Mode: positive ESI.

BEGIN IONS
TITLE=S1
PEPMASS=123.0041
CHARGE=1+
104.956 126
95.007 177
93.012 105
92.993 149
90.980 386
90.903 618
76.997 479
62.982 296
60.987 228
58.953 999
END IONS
Mass differences fit CH2O to 92.993, CH2O2 to 76.997, C2H4O2 to 62.982. No confident formula. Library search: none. RT 419 s.

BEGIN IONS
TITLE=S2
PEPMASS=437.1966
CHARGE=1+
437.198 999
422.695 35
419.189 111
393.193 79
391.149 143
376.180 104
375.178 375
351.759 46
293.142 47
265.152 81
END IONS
Tentative composition C27H25N4O2+. This scan alone may not settle the call. RT 419 s.

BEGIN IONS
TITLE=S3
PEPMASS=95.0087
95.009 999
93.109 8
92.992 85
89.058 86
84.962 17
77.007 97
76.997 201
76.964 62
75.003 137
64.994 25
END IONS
Mass differences fit H2O to 76.997, HF to 75.003. No confident formula. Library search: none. RT 421 s.

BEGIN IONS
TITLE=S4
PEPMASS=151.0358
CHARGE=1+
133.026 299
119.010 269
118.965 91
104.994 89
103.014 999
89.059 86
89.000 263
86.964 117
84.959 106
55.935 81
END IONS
Ranked ion formulas (unconfirmed): C3H7N2O5+ (19% of fragment height). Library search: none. RT 423 s.

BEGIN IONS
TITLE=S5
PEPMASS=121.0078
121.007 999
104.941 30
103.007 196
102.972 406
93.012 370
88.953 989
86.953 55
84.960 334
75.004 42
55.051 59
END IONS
Likely inorganic or metal-containing ion. Estimated probability 0.80. RT 425 s.

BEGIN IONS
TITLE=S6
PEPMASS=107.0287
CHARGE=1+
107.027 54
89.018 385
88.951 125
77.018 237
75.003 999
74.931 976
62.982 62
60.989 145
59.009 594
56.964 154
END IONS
Mass differences fit H2O to 89.018, CH2O to 77.018, CH4O to 75.003. No confident formula. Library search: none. RT 426 s.

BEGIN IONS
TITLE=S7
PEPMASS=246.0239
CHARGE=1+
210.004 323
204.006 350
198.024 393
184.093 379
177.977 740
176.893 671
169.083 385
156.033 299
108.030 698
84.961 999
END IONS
The ion is C7H13NNaO3S2+. Another ion of the same compound would help confirm this. Some main peaks are unassigned, so the spectrum may be mixed. RT 426 s.

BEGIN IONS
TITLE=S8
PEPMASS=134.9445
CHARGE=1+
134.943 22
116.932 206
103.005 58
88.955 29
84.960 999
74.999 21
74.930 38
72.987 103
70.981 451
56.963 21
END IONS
Likely inorganic or metal-containing ion. Estimated probability 0.80. RT 429 s.

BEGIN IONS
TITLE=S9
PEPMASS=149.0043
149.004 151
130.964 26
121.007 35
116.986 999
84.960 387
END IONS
Likely inorganic or metal-containing ion. Estimated probability 0.80. RT 431 s.

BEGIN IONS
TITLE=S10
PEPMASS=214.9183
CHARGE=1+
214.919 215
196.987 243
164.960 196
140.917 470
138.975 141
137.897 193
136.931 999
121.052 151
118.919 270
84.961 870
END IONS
Likely inorganic or metal-containing ion. Estimated probability 0.80. RT 432 s.

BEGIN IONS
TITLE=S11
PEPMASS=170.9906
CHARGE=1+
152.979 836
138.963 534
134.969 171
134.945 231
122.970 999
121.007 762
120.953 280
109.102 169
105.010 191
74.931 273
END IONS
Likely inorganic or metal-containing ion. Estimated probability 0.80. RT 434 s.

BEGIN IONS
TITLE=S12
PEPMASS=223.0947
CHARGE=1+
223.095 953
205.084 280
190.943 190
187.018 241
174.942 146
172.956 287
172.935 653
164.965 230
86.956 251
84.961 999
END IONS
Mass differences fit H2O to 205.084. No confident formula. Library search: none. RT 435 s.

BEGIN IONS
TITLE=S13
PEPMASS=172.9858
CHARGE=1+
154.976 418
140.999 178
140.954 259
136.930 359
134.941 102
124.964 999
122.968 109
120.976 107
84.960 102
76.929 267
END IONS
Likely inorganic or metal-containing ion. Estimated probability 0.80. RT 439 s.

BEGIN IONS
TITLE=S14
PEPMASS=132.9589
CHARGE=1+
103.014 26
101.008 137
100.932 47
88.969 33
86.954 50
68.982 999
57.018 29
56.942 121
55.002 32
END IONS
Likely inorganic or metal-containing ion. Estimated probability 0.80. RT 439 s.

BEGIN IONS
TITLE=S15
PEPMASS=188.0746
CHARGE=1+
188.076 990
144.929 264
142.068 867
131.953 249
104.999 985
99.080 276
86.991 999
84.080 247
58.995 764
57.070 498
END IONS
Mass differences fit CH2O2 to 142.068. No confident formula. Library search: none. RT 440 s.

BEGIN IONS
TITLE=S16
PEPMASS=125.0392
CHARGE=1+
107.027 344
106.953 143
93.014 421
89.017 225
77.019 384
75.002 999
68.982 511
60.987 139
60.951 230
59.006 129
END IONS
Reads as aluminium adduct ion (AlC2H10O4+). Estimated probability 0.68. RT 441 s.

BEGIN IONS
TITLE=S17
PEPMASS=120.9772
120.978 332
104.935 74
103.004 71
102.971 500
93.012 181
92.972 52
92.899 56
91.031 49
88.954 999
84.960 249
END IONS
Likely inorganic or metal-containing ion. Estimated probability 0.80. RT 441 s.

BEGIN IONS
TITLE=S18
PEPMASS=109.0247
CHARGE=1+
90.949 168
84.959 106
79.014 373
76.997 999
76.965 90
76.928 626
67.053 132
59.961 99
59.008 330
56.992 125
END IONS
Mass differences fit CH2O to 79.014, CH4O to 76.997. No confident formula. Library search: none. RT 445 s.

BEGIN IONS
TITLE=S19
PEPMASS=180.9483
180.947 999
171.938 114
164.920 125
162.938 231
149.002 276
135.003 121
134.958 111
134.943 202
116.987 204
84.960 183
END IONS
Likely inorganic or metal-containing ion. Estimated probability 0.65. RT 445 s.

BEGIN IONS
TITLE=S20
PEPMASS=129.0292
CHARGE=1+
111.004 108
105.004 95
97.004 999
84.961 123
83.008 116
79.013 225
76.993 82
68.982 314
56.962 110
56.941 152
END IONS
Likely inorganic or metal-containing ion. This scan alone may not settle the call. Estimated probability 0.76. RT 449 s.

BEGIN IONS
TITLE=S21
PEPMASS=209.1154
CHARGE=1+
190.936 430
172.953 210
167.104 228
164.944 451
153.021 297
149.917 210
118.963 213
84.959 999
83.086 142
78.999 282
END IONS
Mass differences fit C2H2O to 167.104. No confident formula. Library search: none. RT 456 s.

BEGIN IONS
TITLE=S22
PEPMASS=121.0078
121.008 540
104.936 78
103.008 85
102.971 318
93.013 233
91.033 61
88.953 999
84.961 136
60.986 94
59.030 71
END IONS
Likely inorganic or metal-containing ion. Estimated probability 0.80. RT 457 s.

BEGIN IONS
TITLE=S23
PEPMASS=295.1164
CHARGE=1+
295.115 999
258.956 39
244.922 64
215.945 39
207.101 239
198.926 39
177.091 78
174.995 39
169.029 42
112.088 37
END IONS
Tentative composition C13H20NaO6+. RT 458 s.

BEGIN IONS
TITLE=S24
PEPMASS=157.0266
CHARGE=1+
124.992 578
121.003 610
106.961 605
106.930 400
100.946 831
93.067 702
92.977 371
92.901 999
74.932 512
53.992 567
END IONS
Likely inorganic or metal-containing ion. Estimated probability 0.65. RT 458 s.

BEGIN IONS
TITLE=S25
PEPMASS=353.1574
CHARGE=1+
353.158 784 C14H21N6O5+ precursor
335.145 114 C14H19N6O4+
298.863 139
293.100 88
284.881 76
265.140 999 C11H17N6O2+
257.971 79
227.021 100
209.078 254 C7H9N6O2+
86.058 79
END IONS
Tentative composition C14H21N6O5+. Estimated probability 0.58. RT 459 s.
Chance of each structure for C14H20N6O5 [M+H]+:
  CC1(C(=O)O)OCC(CO)(Nc2nc(N3CC3)nc(N3CC3)n2)CO1 (in silico), p=21%
  something else, p=79%

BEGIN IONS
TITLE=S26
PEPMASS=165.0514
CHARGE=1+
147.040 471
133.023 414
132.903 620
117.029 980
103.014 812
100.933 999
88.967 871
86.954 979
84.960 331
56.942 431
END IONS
Mass differences fit H2O to 147.040, CH4O to 133.023. No confident formula. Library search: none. RT 463 s.

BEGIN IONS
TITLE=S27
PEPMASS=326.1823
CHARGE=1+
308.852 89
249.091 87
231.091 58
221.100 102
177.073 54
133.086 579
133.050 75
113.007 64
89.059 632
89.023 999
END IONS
Ranked ion formulas (unconfirmed): C13H28NO8+ (44% of fragment height). The first would be C13H24O8 as [M+NH4]+. If C13H28NO8+: fragments: 133.086 C6H13O3+, 133.050 C5H9O4+, 113.007 CH5O6+, 89.059 C4H9O2+, 89.023 C3H5O3+. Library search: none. RT 468 s.

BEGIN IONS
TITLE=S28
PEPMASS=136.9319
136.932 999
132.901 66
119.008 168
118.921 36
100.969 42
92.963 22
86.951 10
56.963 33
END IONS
Likely inorganic or metal-containing ion. Estimated probability 0.65. RT 468 s.

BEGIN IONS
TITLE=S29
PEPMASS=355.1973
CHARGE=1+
287.900 142
280.944 105
276.886 96
276.864 130
269.847 91
177.112 134 C8H17O4+
156.029 82
133.088 416
89.060 695 C4H9O2+
73.029 999 C3H5O2+
END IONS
Tentative composition C15H31O9+. Estimated probability 0.65. RT 469 s.
Chance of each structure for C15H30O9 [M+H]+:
  O=C(O)CCOCCOCCOCCOCCOCCOCCO, p=38%
  COC(=O)COCCOCCOCCOCCOCCOCCO, p=8%
  something else, p=54%

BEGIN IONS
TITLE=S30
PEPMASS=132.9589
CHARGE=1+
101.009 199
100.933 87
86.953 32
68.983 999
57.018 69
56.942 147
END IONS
Likely inorganic or metal-containing ion. Estimated probability 0.80. RT 470 s.

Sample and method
Organism or sample type: Mus musculus
MS platform: 6545 Q-TOF LC/MS
Preparation in this study: BALF extracted with chloroform-methanol-water (1:3:1); Agilent 6545 Q-TOF, Poroshell 120 SB-C18 reversed-phase column, positive ESI mode, MS1 threshold 1E4, MS2 1E3.
This injection: latitude and longitude as deposited: 40.00 N, 83.02 W; material: bronchoalveolar lavage fluid; extract: chloroform-methanol-water (1:3:1); treatment: ARDS, engineered EVs (IL4); health: ARDS
Project: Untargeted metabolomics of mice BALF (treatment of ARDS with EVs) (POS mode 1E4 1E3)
